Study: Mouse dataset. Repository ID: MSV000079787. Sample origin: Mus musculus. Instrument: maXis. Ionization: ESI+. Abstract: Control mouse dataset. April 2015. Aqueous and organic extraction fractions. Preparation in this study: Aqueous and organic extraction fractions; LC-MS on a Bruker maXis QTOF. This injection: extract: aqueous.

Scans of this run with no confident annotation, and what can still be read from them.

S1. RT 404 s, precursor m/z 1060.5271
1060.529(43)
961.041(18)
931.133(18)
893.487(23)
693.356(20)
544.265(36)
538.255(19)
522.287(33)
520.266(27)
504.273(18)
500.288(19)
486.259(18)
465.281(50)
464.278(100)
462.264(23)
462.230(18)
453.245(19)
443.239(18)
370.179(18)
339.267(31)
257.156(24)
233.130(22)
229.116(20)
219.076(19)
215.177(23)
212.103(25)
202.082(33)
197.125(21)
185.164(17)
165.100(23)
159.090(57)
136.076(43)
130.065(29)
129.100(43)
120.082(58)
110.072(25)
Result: Fragments with one fitting formula: 136.076 C8H10NO+, 130.065 C9H8N+. Commonly read as 136.076 (tyrosine immonium), 130.065 (indole methylene), though other structures fit.

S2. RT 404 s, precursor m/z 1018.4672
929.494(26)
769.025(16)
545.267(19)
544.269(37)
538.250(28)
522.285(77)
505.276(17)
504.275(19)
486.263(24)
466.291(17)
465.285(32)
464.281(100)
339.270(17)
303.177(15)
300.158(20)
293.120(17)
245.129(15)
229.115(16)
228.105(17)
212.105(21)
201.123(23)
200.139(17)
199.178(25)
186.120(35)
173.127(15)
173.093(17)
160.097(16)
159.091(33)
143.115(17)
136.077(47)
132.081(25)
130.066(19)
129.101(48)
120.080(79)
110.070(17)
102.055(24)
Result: Fragments with one fitting formula: 159.091 C10H11N2+, 132.081 C9H10N+, 130.066 C9H8N+, 102.055 C4H8NO2+. Commonly read as 159.091 (tryptophan immonium), 130.066 (indole methylene), though other structures fit.

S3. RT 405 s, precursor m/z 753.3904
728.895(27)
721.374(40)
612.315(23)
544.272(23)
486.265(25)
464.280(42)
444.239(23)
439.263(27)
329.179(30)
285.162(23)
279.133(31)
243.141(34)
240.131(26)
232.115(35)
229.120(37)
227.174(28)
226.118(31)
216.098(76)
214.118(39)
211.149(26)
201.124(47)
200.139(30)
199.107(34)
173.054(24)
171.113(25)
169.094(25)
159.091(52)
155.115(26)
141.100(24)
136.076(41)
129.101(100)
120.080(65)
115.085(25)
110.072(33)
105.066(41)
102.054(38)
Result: Fragments with one fitting formula: 159.091 C10H11N2+. Commonly read as 159.091 (tryptophan immonium), though other structures fit.

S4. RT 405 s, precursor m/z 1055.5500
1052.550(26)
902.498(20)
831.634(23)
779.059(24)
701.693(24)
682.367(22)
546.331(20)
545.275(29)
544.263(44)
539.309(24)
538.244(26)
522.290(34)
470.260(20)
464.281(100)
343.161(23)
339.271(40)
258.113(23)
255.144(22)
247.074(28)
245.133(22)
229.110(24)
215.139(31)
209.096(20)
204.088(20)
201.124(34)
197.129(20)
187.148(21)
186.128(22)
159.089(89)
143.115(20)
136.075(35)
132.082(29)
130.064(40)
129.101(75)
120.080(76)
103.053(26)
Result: Fragments with one fitting formula: 130.064 C9H8N+, 103.053 C8H7+. Commonly read as 130.064 (indole methylene), though other structures fit.

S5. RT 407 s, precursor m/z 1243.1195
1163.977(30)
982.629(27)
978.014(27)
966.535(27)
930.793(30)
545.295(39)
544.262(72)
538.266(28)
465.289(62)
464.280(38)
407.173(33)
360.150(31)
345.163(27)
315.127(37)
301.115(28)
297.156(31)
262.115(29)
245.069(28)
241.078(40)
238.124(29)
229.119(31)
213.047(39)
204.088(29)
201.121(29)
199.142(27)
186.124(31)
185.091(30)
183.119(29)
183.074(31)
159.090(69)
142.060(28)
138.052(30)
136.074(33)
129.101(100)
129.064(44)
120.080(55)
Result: Fragments with one fitting formula: 142.060 C5H8N3O2+.

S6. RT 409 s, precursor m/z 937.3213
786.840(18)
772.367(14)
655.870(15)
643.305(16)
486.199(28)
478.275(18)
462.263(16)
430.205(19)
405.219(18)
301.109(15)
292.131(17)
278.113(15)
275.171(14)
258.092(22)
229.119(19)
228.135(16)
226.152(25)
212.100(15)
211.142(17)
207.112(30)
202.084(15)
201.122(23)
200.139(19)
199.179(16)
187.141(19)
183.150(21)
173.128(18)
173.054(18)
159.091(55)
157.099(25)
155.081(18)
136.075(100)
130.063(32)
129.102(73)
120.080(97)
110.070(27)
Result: Fragments with one fitting formula: 159.091 C10H11N2+, 110.070 C5H8N3+. Commonly read as 159.091 (tryptophan immonium), 110.070 (histidine immonium), though other structures fit.

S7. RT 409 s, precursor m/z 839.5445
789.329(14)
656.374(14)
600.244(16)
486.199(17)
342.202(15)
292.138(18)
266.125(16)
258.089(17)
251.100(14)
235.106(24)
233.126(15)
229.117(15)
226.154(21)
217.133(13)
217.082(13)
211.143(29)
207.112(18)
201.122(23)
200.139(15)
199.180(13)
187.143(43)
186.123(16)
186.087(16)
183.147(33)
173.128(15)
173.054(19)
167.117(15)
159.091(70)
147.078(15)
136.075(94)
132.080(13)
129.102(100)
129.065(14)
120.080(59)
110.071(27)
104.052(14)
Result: Fragments with one fitting formula: 159.091 C10H11N2+, 132.080 C9H10N+, 129.065 C5H9N2O2+. Commonly read as 159.091 (tryptophan immonium), though other structures fit.

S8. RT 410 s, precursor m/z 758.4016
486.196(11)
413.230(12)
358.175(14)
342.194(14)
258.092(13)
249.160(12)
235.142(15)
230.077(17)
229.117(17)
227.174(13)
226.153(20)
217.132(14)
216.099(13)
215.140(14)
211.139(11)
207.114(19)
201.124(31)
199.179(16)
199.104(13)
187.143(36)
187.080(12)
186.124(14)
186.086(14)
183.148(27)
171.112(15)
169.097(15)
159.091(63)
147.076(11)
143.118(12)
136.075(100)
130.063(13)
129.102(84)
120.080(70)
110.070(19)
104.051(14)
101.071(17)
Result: Fragments with one fitting formula: 159.091 C10H11N2+, 110.070 C5H8N3+, 101.071 C4H9N2O+. Commonly read as 159.091 (tryptophan immonium), 110.070 (histidine immonium), though other structures fit.
